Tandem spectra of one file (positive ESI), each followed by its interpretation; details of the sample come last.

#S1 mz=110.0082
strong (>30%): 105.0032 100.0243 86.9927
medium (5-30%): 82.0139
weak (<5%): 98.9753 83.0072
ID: Likely magnesium adduct ion: MgC3H4NO2+. tR 0.3 min.

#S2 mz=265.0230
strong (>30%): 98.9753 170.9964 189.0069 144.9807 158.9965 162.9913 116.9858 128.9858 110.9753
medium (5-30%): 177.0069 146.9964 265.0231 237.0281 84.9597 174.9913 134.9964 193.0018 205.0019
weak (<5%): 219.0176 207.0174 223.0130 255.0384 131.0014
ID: Likely calcium adduct ion: CaC7H13O8+. tR 0.3 min.

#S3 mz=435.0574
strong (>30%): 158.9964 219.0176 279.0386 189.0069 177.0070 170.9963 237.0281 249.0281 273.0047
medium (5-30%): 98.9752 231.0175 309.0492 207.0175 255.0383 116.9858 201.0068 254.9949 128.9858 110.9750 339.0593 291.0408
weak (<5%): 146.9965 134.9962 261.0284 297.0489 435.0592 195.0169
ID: Likely metal adduct ion. tR 0.3 min.

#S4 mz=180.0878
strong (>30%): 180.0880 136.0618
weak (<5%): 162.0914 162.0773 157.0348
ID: Best ion formula, uncertain: C7H10N5O+. tR 0.3 min.
Peaks: 136.0618 = C5H6N5+ (loss of C2H4O); 180.0880 = C7H10N5O+ precursor
Structure candidates for C7H9N5O [M+H]+, most likely first: 29% 2-(6-aminopurin-9-yl)ethanol, Nc1ncnc2c1ncn2CCO; 11% 2-(6-imino-7H-purin-1-yl)ethanol, N=c1c2[nH]cnc2ncn1CCO; 60% other

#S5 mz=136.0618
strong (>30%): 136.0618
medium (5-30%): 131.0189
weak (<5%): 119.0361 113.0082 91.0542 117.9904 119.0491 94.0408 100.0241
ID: Composition C5H6N5+; not identified further. tR 0.4 min.

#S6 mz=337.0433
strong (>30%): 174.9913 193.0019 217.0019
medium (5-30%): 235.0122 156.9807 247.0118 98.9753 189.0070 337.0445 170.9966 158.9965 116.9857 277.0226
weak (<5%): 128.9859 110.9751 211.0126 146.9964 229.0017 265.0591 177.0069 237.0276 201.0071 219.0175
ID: Likely metal adduct ion. tR 0.4 min.

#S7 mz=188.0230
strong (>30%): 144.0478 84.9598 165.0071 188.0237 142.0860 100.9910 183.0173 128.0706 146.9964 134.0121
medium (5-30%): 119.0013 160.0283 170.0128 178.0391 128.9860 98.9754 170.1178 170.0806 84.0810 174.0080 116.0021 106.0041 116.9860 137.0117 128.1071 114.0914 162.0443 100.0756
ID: Likely calcium adduct ion: CaC5H10NO4+. tR 0.4 min.

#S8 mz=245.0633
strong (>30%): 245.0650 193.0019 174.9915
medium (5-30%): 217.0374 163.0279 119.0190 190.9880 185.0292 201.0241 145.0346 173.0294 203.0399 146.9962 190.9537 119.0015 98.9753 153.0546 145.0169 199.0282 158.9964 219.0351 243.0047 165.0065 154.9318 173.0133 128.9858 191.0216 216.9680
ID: No formula scored well. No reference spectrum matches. tR 0.4 min.

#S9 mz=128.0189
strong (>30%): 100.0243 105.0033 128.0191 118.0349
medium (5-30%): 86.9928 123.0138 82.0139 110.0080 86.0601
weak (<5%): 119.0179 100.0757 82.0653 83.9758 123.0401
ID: Likely magnesium adduct ion: MgC3H6NO3+. tR 0.4 min.

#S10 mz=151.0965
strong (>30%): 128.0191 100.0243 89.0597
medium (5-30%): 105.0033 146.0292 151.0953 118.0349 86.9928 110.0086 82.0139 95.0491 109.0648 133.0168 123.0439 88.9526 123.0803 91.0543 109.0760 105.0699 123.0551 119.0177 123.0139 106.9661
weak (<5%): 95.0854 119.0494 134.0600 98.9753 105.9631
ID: Composition C6H15O4+; not identified further. Much of the strong signal is not assigned to this ion. tR 0.4 min.

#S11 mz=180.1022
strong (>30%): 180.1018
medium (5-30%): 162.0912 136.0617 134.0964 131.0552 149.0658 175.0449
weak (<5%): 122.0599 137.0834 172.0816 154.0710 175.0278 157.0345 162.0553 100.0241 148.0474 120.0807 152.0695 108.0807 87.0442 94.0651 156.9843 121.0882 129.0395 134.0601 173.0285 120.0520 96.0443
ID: Composition C10H14NO2+; not identified further. tR 0.5 min.

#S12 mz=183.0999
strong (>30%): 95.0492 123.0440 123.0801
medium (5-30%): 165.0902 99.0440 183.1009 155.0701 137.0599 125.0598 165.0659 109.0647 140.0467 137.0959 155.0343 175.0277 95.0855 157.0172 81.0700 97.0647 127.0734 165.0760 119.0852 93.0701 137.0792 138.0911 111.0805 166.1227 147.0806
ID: Mass differences fit H2O to 165.0902. Low-mass fragments fit 155.0701 C8H11O3+, 138.0911 C8H12NO+, 137.0959 C9H13O+, 125.0598 C7H9O2+, 123.0440 C7H7O2+, 119.0852 C9H11+, 111.0805 C7H11O+, 109.0647 C7H9O+, 99.0440 C5H7O2+, 97.0647 C6H9O+, 95.0855 C7H11+, 95.0492 C6H7O+, 93.0701 C7H9+, 81.0700 C6H9+. No formula scored well. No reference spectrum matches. tR 0.5 min.

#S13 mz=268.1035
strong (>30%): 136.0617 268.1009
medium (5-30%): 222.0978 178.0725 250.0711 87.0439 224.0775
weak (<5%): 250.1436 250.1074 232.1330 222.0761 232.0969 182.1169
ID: Tentatively Adenosine, Nc1ncnc2c1ncn2C1OC(CO)C(O)C1O (C10H13N5O4, [M+H]+). Likely class: Imidazopyrimidines. tR 0.5 min.
Peaks: 87.0439 = C4H7O2+; 136.0617 = C5H6N5+; 178.0725 = C7H8N5O+ (loss of C3H6O3); 222.0978 = C9H12N5O2+ (loss of CH2O2); 224.0775 = C8H10N5O3+ (loss of C2H4O); 268.1009 = C10H14N5O4+ precursor
Structure candidates for C10H13N5O4 [M+H]+, most likely first: 67% Adenosine, Nc1ncnc2c1ncn2C1OC(CO)C(O)C1O; 33% other

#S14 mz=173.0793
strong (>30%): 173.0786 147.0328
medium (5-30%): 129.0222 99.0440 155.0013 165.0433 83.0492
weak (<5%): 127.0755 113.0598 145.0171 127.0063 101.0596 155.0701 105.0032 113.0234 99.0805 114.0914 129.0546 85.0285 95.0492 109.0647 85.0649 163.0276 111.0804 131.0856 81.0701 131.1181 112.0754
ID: Best ion formula, uncertain: C6H14NaO4+. Another ion of the same compound would help confirm this. tR 0.5 min.

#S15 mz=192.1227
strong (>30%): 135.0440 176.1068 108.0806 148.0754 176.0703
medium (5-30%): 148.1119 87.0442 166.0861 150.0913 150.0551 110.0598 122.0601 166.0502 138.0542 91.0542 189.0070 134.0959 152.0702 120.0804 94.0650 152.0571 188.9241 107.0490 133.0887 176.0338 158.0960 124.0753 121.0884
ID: Composition C8H18NO4+; not identified further. A better scan would help confirm this. Much of the strong signal is not assigned to this ion. tR 0.5 min.

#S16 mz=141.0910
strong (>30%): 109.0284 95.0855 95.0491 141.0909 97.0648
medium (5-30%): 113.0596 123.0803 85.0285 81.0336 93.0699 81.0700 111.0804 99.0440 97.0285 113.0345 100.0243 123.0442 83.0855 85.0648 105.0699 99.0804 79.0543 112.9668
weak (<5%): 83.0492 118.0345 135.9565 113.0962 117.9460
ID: Composition C8H13O2+; not identified further. tR 0.5 min.
Peaks: 79.0543 = C6H7+ (loss of C2H6O2); 81.0336 = C5H5O+ (loss of C3H8O); 81.0700 = C6H9+ (loss of C2H4O2); 83.0492 = C5H7O+ (loss of C3H6O); 83.0855 = C6H11+ (loss of C2H2O2); 85.0285 = C4H5O2+ (loss of C4H8); 85.0648 = C5H9O+ (loss of C3H4O); 93.0699 = C7H9+ (loss of CH4O2); 95.0491 = C6H7O+ (loss of C2H6O); 95.0855 = C7H11+ (loss of CH2O2); 97.0285 = C5H5O2+ (loss of C3H8); 97.0648 = C6H9O+ (loss of C2H4O); 99.0440 = C5H7O2+ (loss of C3H6); 99.0804 = C6H11O+ (loss of C2H2O); 105.0699 = C8H9+ (loss of 2 H2O); 111.0804 = C7H11O+ (loss of CH2O); 113.0596 = C6H9O2+ (loss of C2H4); 141.0909 = C8H13O2+ precursor

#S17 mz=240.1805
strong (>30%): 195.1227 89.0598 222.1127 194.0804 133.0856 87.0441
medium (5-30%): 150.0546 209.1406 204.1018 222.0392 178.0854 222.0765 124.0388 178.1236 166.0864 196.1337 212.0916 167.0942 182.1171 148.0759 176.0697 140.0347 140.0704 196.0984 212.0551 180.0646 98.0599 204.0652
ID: Best ion formula, uncertain: C10H26NO5+. tR 0.5 min.

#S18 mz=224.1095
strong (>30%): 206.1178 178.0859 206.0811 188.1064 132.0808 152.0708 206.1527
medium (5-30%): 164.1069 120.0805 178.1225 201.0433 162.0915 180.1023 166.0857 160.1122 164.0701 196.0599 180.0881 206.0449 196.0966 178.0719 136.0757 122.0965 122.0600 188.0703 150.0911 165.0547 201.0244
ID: Low-mass fragments fit 164.1069 C10H14NO+, 160.1122 C11H14N+, 136.0757 C8H10NO+, 132.0808 C9H10N+, 122.0965 C8H12N+, 122.0600 C7H8NO+, 120.0805 C8H10N+. Commonly read as 120.0805 (phenylalanine immonium), though other structures fit. No formula scored well. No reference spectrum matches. tR 0.6 min.

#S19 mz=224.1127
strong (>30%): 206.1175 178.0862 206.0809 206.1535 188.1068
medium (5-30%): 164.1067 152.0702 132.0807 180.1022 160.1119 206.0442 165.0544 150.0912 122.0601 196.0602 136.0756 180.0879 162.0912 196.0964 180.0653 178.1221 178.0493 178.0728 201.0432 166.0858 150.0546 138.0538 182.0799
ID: Composition C8H18NO6+; not identified further. A better scan would help confirm this. tR 0.6 min.

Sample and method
Species named by the depositors: Homo sapiens
MS platform: Q Exactive
Setting: house
Extract: ethanol
Material: surface swab
Project: Homechem LCMS data
